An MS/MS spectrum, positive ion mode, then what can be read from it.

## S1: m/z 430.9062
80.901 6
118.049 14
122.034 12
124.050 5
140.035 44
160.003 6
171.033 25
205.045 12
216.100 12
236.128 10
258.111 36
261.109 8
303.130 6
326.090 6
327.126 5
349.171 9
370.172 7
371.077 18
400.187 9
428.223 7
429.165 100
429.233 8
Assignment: Fragments with one fitting formula: 140.035 C6H6NO3+, 118.049 C4H8NO3+. It comes off at 0.3 min.

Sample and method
Sample origin: Pseudo-nitzschia multistriata
Acquired on: impact HD
Extract: methanol; C18 solid phase extraction
Material: culture supernatant (exometabolome)
Project: Pseudo-nitzschia multistriata
